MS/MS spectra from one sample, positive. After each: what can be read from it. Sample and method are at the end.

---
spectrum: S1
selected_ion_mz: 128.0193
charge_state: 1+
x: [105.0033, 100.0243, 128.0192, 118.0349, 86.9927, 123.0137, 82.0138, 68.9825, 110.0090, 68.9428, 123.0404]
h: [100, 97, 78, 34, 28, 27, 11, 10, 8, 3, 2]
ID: Reads as magnesium adduct ion (MgC3H6NO3+). (p = 0.73). RT 0.2 min.

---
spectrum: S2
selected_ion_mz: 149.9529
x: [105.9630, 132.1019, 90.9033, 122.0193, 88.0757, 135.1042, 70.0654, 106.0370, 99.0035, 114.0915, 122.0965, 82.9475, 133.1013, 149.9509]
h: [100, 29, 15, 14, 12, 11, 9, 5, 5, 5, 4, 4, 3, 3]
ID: Likely inorganic or metal-containing ion. This scan alone may not settle the call. (p = 0.78). RT 0.3 min.

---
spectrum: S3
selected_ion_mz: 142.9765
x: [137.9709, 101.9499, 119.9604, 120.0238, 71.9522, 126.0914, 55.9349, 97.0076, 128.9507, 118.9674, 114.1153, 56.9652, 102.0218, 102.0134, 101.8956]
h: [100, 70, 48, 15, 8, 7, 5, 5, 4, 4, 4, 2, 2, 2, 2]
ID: Likely inorganic or metal-containing ion. (p = 0.80). RT 0.3 min.

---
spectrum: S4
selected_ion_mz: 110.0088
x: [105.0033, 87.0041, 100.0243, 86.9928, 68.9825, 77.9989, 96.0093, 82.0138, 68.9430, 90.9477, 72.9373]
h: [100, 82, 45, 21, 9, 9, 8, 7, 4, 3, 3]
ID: Reads as magnesium adduct ion (MgC3H4NO2+). (p = 0.83). RT 0.3 min.

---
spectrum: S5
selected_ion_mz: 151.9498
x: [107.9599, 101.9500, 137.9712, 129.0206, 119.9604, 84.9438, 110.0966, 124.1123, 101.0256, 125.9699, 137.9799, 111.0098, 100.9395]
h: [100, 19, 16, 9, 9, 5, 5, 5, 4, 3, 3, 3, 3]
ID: Likely inorganic or metal-containing ion. (p = 0.80). RT 0.3 min.

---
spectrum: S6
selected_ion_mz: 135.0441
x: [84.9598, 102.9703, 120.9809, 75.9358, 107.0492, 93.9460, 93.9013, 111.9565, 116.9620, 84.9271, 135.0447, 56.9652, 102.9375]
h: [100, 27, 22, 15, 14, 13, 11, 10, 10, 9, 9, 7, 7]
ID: Best ion formula, uncertain: C8H7O2+. Some main peaks are unassigned, so the spectrum may be mixed. RT 0.3 min.

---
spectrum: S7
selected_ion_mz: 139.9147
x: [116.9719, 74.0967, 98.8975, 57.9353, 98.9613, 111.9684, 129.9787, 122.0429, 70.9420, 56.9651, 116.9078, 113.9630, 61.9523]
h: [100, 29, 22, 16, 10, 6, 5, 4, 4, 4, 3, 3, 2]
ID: Likely inorganic or metal-containing ion. (p = 0.80). RT 0.3 min.

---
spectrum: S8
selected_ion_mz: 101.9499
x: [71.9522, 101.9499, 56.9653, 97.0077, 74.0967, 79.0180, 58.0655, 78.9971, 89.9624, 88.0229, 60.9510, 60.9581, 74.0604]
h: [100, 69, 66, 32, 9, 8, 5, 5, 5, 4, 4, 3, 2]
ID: Reads as calcium adduct ion (CaNO3+). (p = 0.64). RT 0.3 min.

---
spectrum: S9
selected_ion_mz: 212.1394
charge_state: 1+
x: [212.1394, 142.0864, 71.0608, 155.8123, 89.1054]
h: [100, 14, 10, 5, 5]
annotation: ["precursor", "C7H12NO2+", "C3H7N2+", null, null]
ID: Ion C10H18N3O2+, likely [M+H]+ of C10H17N3O2; structure open. (p = 0.82). RT 0.3 min.
Possible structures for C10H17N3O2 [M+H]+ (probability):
2-amino-7-(1-aminoprop-2-enylideneamino)hept-4-enoic acid, C=CC(N)=NCCC=CCC(N)C(=O)O 0.10
2-amino-7-(1-aminoprop-2-enylideneamino)hept-5-enoic acid, C=CC(N)=NCC=CCCC(N)C(=O)O 0.05
other 0.85

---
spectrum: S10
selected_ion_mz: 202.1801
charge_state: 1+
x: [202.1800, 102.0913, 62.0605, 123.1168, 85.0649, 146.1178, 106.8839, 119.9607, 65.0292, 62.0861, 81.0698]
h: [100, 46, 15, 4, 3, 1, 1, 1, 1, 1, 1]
annotation: ["precursor", "C5H12NO+", "C2H8NO+", "C9H15+", "C5H9O+", null, null, null, null, null, null]
ID: [M+H]+ of C11H23NO2, probably 4-Hydroxy-1-(2-hydroxyethyl)-2,2,6,6-tetramethylpiperidine, CC1(C)CC(O)CC(C)(C)N1CCO. Likely class: Piperidines. (p = 0.78). RT 0.3 min.
Possible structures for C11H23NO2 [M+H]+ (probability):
4-Hydroxy-1-(2-hydroxyethyl)-2,2,6,6-tetramethylpiperidine, CC1(C)CC(O)CC(C)(C)N1CCO 0.78
1-(2-hydroxyethyl)-2,2,5,6-tetramethylpiperidin-4-ol, CC1C(O)CC(C)(C)N(CCO)C1C 0.04
1-(2-hydroxyethyl)-2,2,5,5-tetramethylpiperidin-4-ol, CC1(C)CN(CCO)C(C)(C)CC1O 0.04
other 0.14

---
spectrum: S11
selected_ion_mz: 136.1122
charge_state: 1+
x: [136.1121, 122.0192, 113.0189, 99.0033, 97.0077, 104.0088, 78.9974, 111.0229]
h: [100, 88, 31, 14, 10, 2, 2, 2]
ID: Best ion formula, uncertain: C9H14N+. RT 0.3 min.

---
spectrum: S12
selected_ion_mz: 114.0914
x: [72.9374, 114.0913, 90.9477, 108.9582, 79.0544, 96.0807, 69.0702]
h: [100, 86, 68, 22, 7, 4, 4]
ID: Best ion formula, uncertain: C6H12NO+. Some main peaks are unassigned, so the spectrum may be mixed. RT 0.9 min.

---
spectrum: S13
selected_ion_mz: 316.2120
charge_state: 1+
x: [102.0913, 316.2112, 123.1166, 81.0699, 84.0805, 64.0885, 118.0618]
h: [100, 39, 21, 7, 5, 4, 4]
annotation: ["C5H12NO+", "precursor", "C9H15+", "C6H9+", "C5H10N+", null, null]
ID: Ion C16H30NO5+, likely [M+H]+ of C16H29NO5; structure open. Likely class: Fatty Acyls. (p = 0.90). RT 2.0 min.
Possible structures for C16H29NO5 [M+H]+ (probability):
COC(=O)CCC(=O)OCCN1C(C)(C)CC(O)CC1(C)C 0.11
CC1(C)CC(OC(=O)CCCC(=O)O)CC(C)(C)N1CCO (in silico) 0.03
COC(=O)CCC(=O)OC1CC(C)(C)N(CCO)C(C)(C)C1 (in silico) 0.03
other 0.83

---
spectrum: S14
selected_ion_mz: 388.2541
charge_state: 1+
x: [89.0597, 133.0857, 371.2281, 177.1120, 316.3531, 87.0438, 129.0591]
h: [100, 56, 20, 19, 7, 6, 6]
annotation: ["C4H9O2+ (piece *CCOCCO)", "C6H13O3+ (piece *CCOCCOCCO)", "C16H35O9+", "C8H17O4+ (piece *CCOCCOCCOCCO)", null, "C4H7O2+", null]
ID: [M+NH4]+ of C16H34O9, probably Octaethylene glycol, OCCOCCOCCOCCOCCOCCOCCOCCO. Likely class: Organooxygen compounds. (p = 0.90). RT 2.5 min.
Possible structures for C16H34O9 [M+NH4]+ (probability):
Octaethylene glycol, OCCOCCOCCOCCOCCOCCOCCOCCO 0.90
other 0.10

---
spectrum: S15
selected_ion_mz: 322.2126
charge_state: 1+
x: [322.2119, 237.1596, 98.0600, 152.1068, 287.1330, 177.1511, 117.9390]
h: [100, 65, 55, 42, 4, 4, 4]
annotation: ["precursor", "C13H21N2O2+", "C5H8NO+", "C9H14NO+", null, null, null]
ID: Ion C17H28N3O3+, likely [M+H]+ of C17H27N3O3; structure open. (p = 0.73). RT 2.5 min.

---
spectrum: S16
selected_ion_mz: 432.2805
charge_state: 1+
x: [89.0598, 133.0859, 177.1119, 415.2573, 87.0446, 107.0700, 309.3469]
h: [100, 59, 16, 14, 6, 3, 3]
annotation: ["C4H9O2+ (piece *CCOCCO)", "C6H13O3+ (piece *CCOCCOCCO)", "C8H17O4+ (piece *CCOCCOCCOCCO)", null, "C4H7O2+", null, null]
ID: [M+NH4]+ of C18H38O10, probably Nonaethylene glycol, OCCOCCOCCOCCOCCOCCOCCOCCOCCO. Likely class: Organooxygen compounds. (p = 0.88). RT 2.6 min.
Possible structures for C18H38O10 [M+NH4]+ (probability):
Nonaethylene glycol, OCCOCCOCCOCCOCCOCCOCCOCCOCCO 0.88
other 0.12

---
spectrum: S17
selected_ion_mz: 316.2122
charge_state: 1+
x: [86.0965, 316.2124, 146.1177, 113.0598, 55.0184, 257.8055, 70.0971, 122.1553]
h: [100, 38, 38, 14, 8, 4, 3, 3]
annotation: ["C5H12N+", "precursor", "C7H16NO2+", "C6H9O2+", "C3H3O+", null, null, null]
ID: Ion C16H30NO5+, likely [M+H]+ of C16H29NO5; structure open. This scan alone may not settle the call. (p = 0.83). RT 3.1 min.
Possible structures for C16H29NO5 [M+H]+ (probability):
CC(C)CC(NC(=O)CCCCCCCCC(=O)O)C(=O)O (in silico) 0.08
CCC(C)C(NC(=O)CCCCCCCCC(=O)O)C(=O)O (in silico) 0.04
other 0.88

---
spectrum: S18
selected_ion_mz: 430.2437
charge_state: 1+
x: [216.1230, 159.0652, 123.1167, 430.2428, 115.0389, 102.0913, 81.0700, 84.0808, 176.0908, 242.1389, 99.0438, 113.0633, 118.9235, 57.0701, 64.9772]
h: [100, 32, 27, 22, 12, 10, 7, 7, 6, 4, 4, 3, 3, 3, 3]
annotation: ["C10H18NO4+", "C7H11O4+ (piece *CCOC(=O)CCC(=O)OC)", "C9H15+", "precursor", "C5H7O3+ (piece *C(=O)CCC(=O)OC)", "C5H12NO+", "C6H9+", "C5H10N+ tetrahydropyridinium (piperidine type)", "C7H14NO4+", null, null, null, null, null, null]
ID: [M+H]+ of C21H35NO8, probably COC(=O)CCC(=O)OCCN1C(C)(C)CC(OC(=O)CCC(=O)OC)CC1(C)C. Likely class: Carboxylic acids and derivatives. (p = 0.78). RT 3.1 min.
Possible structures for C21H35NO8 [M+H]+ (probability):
COC(=O)CCC(=O)OCCN1C(C)(C)CC(OC(=O)CCC(=O)OC)CC1(C)C 0.78
other 0.22

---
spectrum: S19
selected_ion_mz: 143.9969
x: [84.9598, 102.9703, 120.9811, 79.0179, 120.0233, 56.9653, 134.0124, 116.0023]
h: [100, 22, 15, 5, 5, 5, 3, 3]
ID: Likely inorganic or metal-containing ion. (p = 0.80). RT 3.9 min.

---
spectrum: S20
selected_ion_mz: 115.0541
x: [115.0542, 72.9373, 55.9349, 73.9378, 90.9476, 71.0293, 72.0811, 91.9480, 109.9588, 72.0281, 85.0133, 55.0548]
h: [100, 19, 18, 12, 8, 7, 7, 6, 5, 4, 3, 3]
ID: Likely inorganic or metal-containing ion. This scan alone may not settle the call. (p = 0.78). RT 4.4 min.

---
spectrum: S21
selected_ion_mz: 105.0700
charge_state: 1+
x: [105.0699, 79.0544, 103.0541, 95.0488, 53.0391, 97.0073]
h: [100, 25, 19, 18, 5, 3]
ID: Ion formula C8H9+; adduct and structure open. RT 4.4 min.

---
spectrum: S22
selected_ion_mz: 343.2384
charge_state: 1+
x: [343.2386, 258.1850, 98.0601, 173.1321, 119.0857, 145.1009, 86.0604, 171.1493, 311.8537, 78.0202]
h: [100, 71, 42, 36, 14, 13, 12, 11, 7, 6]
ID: Formula candidates: C21H31N2O2+ 0.82. The first would be C21H30N2O2 as [M+H]+. Assuming C21H31N2O2+: fragment formulas: 258.1850 C17H24NO+, 173.1321 C13H17+, 171.1493 C9H19N2O+, 145.1009 C11H13+, 119.0857 C9H11+, 98.0601 C5H8NO+, 86.0604 C4H8NO+. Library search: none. RT 4.9 min.

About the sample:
Source given for the study: environmental samples
MS platform: Q Exactive
Study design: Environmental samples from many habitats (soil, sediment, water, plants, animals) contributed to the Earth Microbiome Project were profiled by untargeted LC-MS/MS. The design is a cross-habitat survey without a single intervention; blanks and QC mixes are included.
Material: soil
Method: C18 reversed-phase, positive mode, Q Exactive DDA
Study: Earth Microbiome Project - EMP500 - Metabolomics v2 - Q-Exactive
